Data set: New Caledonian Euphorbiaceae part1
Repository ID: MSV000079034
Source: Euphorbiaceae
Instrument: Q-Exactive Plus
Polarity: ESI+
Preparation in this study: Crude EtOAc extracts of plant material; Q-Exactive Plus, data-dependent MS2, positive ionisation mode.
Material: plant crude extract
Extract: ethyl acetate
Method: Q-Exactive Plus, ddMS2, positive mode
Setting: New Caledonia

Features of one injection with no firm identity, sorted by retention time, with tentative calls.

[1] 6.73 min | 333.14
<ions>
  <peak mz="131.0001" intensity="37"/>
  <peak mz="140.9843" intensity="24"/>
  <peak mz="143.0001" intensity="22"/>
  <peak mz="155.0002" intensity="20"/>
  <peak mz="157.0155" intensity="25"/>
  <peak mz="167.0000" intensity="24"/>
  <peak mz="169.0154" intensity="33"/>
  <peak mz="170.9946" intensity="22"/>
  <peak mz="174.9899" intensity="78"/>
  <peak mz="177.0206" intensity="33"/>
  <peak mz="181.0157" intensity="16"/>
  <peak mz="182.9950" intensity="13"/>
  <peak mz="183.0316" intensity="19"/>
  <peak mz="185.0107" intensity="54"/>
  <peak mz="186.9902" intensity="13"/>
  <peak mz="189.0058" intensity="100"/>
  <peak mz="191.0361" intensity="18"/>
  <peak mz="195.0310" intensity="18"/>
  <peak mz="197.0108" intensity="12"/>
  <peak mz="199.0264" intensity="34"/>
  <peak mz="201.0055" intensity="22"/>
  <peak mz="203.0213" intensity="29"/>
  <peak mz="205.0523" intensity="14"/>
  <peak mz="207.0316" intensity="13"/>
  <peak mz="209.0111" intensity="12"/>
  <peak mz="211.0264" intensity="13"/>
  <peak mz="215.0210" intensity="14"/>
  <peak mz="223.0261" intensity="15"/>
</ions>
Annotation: Not annotated.

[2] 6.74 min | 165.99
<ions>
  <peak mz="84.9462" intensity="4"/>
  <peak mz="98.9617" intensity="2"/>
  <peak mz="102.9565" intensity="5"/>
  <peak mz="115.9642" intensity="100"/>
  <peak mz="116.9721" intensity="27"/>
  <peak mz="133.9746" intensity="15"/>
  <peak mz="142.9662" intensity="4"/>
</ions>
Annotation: Likely inorganic or metal-containing ion. Confidence 0.80.

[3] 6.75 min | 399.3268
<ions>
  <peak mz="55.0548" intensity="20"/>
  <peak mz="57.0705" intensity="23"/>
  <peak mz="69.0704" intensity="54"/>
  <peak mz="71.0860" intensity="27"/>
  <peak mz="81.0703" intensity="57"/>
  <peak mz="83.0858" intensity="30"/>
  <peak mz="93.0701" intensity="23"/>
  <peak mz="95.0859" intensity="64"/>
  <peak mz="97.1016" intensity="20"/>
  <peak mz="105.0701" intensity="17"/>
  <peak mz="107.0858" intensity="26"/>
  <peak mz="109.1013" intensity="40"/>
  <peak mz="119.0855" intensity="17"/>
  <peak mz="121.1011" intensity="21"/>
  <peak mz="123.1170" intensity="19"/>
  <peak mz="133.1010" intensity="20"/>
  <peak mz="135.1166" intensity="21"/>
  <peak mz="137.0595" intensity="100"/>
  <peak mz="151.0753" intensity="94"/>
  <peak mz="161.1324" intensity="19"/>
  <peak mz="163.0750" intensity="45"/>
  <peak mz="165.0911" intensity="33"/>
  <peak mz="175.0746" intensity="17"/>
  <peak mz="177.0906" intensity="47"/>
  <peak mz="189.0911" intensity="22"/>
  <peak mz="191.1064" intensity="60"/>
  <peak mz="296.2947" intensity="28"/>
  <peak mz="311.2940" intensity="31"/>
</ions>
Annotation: By mass alone: 161.1324 C12H17+, 123.1170 C9H15+, 119.0855 C9H11+, 109.1013 C8H13+, 107.0858 C8H11+, 105.0701 C8H9+, 97.1016 C7H13+, 95.0859 C7H11+, 93.0701 C7H9+, 83.0858 C6H11+, 81.0703 C6H9+, 71.0860 C5H11+, 69.0704 C5H9+, 57.0705 C4H9+, 55.0548 C4H7+.
